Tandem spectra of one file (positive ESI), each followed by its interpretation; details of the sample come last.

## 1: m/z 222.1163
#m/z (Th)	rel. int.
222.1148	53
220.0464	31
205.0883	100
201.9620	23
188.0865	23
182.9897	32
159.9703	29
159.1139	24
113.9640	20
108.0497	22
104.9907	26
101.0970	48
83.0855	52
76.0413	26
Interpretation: Losses from the precursor: NH3 to 205.0883. By mass alone: 83.0855 C6H11+. Tentative formulas, best first: C9H20NO3S+ (score 0.42, explains 41%). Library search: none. Retention time: 1.6 min.

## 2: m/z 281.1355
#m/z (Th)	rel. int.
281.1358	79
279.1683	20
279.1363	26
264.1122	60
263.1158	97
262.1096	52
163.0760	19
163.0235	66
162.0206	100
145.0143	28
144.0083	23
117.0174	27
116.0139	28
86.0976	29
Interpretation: By mass alone: 86.0976 C5H12N+. Commonly read as 86.0976 (leucine or isoleucine immonium), though other structures fit. No formula scored well. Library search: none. Retention time: 2.0 min.

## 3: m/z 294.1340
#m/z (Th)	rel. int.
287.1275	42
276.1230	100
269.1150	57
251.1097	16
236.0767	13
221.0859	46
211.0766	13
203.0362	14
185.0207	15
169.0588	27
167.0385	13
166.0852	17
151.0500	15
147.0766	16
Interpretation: Tentative composition C15H20NO5+. Much of the strong signal is not assigned to this ion. Retention time: 1.9 min.

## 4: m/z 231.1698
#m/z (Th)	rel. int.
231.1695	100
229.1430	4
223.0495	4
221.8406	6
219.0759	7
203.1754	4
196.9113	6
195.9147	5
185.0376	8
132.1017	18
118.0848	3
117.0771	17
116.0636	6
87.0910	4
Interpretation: Ion C11H23N2O3+, likely [M+H]+ of C11H22N2O3; structure open. A better scan would help confirm this. Estimated probability 0.75. Retention time: 1.7 min.
Ranked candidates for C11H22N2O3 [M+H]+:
2-(5-aminopentanoylamino)-4-methylpentanoic acid, CC(C)CC(NC(=O)CCCCN)C(=O)O, p=0.22
Valylleucine, CC(C)CC(NC(=O)C(N)C(C)C)C(=O)O, p=0.04
something else, p=0.74
Fragment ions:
231.1695: precursor
203.1754: C10H23N2O2+ (loss of CO)
132.1017: C6H14NO2+ (loss of C5H9NO)
118.0848: C5H12NO2+
87.0910: C4H11N2+

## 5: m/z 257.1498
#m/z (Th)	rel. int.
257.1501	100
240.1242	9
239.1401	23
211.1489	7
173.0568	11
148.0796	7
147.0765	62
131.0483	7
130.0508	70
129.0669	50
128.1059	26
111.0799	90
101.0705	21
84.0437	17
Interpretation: Ion C12H21N2O4+, likely [M+H]+ of C12H20N2O4; structure open. Estimated probability 0.71. Retention time: 1.9 min.
Ranked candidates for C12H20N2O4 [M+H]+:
N(2)-[(2E)-3-methylhex-2-enoyl]-glutamine, CCCC(C)=CC(=O)NC(CCC(N)=O)C(=O)O, p=0.30
5-amino-2-(hept-2-enoylamino)-5-oxopentanoic acid, CCCCC=CC(=O)NC(CCC(N)=O)C(=O)O (in silico), p=0.05
something else, p=0.65
Fragment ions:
257.1501: precursor
240.1242: C12H18NO4+ (loss of NH3)
239.1401: C12H19N2O3+ (loss of H2O)
173.0568: C6H9N2O4+ (loss of C6H12)
147.0765: C5H11N2O3+
131.0483: C9H7O+
130.0508: C5H8NO3+
129.0669: C5H9N2O2+
128.1059: C7H14NO+
111.0799: C7H11O+
101.0705: C4H9N2O+
84.0437: C4H6NO+

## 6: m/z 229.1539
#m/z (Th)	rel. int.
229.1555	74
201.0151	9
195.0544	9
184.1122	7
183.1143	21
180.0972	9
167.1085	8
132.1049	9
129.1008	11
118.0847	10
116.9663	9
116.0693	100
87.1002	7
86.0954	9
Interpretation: Ion C11H21N2O3+, likely [M+H]+ of C11H20N2O3; structure open. Estimated probability 0.81. Retention time: 1.5 min.
Ranked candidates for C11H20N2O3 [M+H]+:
H-Ile-Pro-OH, CCC(C)C(N)C(=O)N1CCCC1C(=O)O, p=0.14
something else, p=0.86
Fragment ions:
229.1555: precursor
183.1143: C9H15N2O2+ (loss of C2H6O)
167.1085: C10H15O2+ (loss of CH6N2O)
129.1008: C6H13N2O+
118.0847: C5H12NO2+
116.0693: C5H10NO2+
86.0954: C5H12N+

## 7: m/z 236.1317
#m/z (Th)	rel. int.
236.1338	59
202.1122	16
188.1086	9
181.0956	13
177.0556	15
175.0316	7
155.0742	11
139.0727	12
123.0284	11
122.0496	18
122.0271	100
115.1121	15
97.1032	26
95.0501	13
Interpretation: Ion C10H22NO3S+, likely [M+H]+ of C10H21NO3S; structure open. A better scan would help confirm this. Estimated probability 0.92. Retention time: 2.0 min.
Ranked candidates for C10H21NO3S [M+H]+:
S-(1-hydroxy-3-methylhexan-3-yl)-cysteine, CCCC(C)(CCO)SCC(N)C(=O)O, p=0.37
something else, p=0.63
Fragment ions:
236.1338: precursor
188.1086: C9H18NOS+ (loss of CH4O2)
122.0271: C3H8NO2S+
115.1121: C7H15O+
95.0501: C6H7O+

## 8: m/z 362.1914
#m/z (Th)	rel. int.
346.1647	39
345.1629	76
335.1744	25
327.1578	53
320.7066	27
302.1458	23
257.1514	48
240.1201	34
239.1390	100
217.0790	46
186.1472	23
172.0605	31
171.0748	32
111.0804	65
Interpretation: Losses from the precursor: NH3 to 345.1629, H2O + NH3 to 327.1578. Tentative formulas, best first: C15H28N3O7+ (score 0.65, explains 78%). Under C15H28N3O7+: fragment formulas: 346.1647 C14H24N3O7+, 345.1629 C15H25N2O7+, 327.1578 C15H23N2O6+, 257.1514 C12H21N2O4+, 240.1201 C7H18N3O6+, 239.1390 C12H19N2O3+, 186.1472 C10H20NO2+, 172.0605 C7H10NO4+, 171.0748 C7H11N2O3+, 111.0804 C7H11O+. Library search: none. Retention time: 2.0 min.

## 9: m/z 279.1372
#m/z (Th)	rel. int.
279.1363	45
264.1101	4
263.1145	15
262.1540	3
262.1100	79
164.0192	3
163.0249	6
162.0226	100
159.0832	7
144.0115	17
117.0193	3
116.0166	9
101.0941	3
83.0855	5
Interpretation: Ion C11H23N2O4S+, likely [M+H]+ of C11H22N2O4S; structure open. Estimated probability 0.75. Retention time: 2.1 min.
Fragment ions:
279.1363: precursor
262.1100: C11H20NO4S+ (loss of NH3)
162.0226: C5H8NO3S+
159.0832: C8H15OS+
144.0115: C5H6NO2S+
116.0166: C4H6NOS+
83.0855: C6H11+

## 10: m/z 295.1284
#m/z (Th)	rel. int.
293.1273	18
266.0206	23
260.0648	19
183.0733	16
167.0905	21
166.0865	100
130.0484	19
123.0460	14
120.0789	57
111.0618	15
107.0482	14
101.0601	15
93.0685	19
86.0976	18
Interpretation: Losses from the precursor: C5H7NO3 to 166.0865. Tentative formulas, best first: C14H19N2O5+ (score 0.78, explains 64%); C11H23N2O5S+ (score 0.12, explains 77%). Top candidate: [M+H]+ of C14H18N2O5. Under C14H19N2O5+: peaks explained: 166.0865 C9H12NO2+, 130.0484 C5H8NO3+, 123.0460 C7H7O2+, 107.0482 C7H7O+, 101.0601 C5H9O2+, 93.0685 C7H9+, 86.0976 C5H12N+. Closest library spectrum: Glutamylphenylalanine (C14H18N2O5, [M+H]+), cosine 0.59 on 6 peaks; too weak to name it. Retention time: 1.8 min.

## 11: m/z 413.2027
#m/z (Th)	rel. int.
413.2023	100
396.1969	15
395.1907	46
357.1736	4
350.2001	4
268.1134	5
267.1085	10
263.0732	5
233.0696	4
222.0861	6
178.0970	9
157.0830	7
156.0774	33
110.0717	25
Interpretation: Losses from the precursor: H2O to 395.1907. Tentative formulas, best first: C18H29N4O7+ (score 0.23, explains 80%). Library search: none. Retention time: 1.8 min.

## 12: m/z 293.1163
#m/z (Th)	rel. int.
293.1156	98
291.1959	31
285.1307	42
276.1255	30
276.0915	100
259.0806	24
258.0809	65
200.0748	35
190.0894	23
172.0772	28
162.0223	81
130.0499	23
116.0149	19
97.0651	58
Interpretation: Tentative composition C11H21N2O5S+. Estimated probability 0.58. Retention time: 2.1 min.
Fragment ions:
293.1156: precursor
276.0915: C11H18NO5S+ (loss of NH3)
258.0809: C11H16NO4S+ (loss of H2O + NH3)
200.0748: C9H14NO2S+ (loss of C2H7NO3)
190.0894: C8H16NO2S+
172.0772: C8H14NOS+
162.0223: C5H8NO3S+
130.0499: C5H8NO3+
97.0651: C6H9O+

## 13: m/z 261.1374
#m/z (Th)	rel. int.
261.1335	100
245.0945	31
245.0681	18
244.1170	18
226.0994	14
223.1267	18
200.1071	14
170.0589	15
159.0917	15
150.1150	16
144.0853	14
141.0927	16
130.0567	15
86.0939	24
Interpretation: Losses from the precursor: H2O + NH3 to 226.0994. By mass alone: 141.0927 C8H13O2+. No formula scored well. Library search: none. Retention time: 1.7 min.

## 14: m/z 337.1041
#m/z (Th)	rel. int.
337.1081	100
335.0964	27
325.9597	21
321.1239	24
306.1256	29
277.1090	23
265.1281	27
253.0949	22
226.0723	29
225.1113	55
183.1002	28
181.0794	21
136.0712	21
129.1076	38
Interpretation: Tentative composition C18H18NaO5+. Another ion of the same compound would help confirm this. Much of the strong signal is not assigned to this ion. Retention time: 1.6 min.

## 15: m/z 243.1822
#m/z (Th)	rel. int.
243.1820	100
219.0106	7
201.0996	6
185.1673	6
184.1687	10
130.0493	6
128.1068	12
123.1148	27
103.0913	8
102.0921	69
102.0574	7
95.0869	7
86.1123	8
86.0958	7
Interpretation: By mass alone: 95.0869 C7H11+, 86.0958 C5H12N+. No formula scored well. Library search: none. Retention time: 2.0 min.

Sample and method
Source: Homo sapiens
MS platform: maXis
Run details: method: reverse phase C18, positive ESI, Maxis Impact II; time: Week 7; material: skin swab, armpit; clinical group: healthy
Data set: Lululemon clothes study
